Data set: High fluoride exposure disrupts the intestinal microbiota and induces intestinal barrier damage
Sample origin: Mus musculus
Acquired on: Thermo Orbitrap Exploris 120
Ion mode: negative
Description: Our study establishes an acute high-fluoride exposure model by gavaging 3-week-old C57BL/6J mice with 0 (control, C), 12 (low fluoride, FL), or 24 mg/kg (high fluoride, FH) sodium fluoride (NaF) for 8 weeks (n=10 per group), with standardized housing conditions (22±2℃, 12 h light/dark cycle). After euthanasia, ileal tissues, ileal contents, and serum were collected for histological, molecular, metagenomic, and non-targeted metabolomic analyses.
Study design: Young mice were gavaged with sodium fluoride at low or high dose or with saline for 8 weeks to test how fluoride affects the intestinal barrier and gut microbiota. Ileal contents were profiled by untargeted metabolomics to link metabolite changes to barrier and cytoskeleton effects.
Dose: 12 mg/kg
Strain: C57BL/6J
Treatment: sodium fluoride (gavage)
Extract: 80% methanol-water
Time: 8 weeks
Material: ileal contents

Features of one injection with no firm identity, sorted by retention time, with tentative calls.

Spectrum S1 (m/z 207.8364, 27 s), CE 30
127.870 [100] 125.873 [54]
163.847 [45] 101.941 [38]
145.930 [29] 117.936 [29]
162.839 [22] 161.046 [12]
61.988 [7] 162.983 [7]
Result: Likely inorganic or metal-containing ion. The spectrum may be mixed.

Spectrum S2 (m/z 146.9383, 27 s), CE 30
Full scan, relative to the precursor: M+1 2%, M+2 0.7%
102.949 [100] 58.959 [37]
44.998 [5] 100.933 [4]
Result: Likely iron adduct ion: FeC2H3O4-.

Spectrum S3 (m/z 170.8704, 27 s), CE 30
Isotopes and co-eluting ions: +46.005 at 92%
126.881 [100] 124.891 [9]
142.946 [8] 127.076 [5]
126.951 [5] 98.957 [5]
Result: Likely inorganic or metal-containing ion.

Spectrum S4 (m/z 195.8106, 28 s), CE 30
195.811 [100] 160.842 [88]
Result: Likely inorganic or metal-containing ion. A better scan would help confirm this.

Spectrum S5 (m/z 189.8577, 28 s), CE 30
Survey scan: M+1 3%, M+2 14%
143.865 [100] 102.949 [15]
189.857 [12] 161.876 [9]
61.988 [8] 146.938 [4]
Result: Likely inorganic or metal-containing ion. A better scan would help confirm this.

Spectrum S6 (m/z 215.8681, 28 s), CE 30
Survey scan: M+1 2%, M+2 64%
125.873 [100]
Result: Likely inorganic or metal-containing ion.

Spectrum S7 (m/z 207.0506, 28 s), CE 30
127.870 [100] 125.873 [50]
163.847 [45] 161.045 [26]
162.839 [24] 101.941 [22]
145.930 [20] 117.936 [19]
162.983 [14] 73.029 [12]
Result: The ion is C7H11O7-. Much of the strong signal is not assigned to this ion. The spectrum may be mixed.

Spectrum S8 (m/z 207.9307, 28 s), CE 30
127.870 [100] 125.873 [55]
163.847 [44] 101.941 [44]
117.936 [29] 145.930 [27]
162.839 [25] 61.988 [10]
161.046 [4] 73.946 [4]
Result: Likely inorganic or metal-containing ion. The spectrum may be mixed.

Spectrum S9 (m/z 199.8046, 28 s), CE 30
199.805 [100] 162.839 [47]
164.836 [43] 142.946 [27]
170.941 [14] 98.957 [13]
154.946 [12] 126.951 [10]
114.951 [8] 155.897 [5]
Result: Likely inorganic or metal-containing ion.

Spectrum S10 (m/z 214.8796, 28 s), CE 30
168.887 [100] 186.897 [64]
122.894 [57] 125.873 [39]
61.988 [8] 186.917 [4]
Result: Likely inorganic or metal-containing ion.

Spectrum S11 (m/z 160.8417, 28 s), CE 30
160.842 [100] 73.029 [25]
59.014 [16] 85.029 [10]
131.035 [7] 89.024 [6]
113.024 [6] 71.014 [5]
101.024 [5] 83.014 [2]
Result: No confident match or formula. The spectrum may be mixed.

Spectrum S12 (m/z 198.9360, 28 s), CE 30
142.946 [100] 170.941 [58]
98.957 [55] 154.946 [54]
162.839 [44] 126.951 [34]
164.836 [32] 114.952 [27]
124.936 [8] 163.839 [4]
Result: Likely inorganic or metal-containing ion.

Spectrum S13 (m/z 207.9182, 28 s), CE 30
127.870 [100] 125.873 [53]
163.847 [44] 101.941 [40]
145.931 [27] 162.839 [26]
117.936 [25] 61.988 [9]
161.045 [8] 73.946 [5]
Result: Likely inorganic or metal-containing ion. The spectrum may be mixed.

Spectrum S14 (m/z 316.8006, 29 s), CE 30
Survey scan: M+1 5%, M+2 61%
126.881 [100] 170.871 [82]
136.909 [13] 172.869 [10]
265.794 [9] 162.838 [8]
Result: Likely inorganic or metal-containing ion.

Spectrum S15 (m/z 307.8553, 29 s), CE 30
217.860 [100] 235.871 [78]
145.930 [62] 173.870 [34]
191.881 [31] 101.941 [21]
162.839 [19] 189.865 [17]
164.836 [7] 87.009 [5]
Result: Likely inorganic or metal-containing ion.

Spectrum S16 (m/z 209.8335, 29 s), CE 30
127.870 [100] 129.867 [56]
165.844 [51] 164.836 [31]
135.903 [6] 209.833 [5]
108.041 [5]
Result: Likely inorganic or metal-containing ion.

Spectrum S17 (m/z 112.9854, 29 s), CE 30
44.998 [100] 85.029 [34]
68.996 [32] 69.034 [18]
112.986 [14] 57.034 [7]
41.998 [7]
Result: C2F3O2-; most likely C2HF3O2 as [M-H]-. No structure assigned. Much of the strong signal is not assigned to this ion.

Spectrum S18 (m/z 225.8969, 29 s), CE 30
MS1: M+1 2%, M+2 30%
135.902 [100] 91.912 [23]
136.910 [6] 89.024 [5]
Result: Likely inorganic or metal-containing ion.

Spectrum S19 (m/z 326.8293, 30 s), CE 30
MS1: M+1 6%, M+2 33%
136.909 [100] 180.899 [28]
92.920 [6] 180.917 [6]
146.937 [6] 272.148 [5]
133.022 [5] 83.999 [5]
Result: Likely inorganic or metal-containing ion.

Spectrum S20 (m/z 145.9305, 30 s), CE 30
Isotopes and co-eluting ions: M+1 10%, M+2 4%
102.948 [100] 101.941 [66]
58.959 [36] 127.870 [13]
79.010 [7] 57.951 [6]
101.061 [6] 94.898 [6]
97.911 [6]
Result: Likely inorganic or metal-containing ion.

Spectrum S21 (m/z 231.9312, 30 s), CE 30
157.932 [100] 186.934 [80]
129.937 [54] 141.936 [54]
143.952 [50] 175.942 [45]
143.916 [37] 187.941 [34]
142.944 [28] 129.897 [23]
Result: Likely inorganic or metal-containing ion.

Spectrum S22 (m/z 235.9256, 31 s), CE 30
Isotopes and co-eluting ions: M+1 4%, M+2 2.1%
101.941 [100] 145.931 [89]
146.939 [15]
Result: Likely inorganic or metal-containing ion.

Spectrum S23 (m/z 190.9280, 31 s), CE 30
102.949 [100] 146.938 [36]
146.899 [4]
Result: Likely inorganic or metal-containing ion.

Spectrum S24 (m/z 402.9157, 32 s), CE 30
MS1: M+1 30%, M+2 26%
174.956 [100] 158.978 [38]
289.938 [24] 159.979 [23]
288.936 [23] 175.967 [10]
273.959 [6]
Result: Likely inorganic or metal-containing ion.

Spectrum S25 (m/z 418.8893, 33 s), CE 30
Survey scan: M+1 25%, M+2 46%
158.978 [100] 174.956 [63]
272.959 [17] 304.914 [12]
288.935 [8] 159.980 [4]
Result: Likely inorganic or metal-containing ion.

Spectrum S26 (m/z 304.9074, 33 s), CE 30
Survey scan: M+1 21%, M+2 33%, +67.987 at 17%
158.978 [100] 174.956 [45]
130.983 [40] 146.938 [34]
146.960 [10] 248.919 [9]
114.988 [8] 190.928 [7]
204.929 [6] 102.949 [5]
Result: Likely inorganic or metal-containing ion.

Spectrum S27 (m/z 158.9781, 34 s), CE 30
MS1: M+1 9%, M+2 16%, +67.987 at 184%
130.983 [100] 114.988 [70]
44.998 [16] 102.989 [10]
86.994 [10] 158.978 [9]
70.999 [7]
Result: Likely magnesium adduct ion: MgC3H3O6-.

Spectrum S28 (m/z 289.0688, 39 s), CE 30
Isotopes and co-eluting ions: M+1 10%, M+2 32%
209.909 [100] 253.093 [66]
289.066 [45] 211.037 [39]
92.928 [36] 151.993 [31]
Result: Ion formula probably C9H18ClO8-. Much of the strong signal is not assigned to this ion.

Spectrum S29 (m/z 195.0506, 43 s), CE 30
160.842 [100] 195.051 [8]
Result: Ion formula probably C6H11O7-. Much of the strong signal is not assigned to this ion. The spectrum may be mixed.

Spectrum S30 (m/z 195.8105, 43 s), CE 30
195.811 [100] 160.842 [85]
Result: Likely inorganic or metal-containing ion.
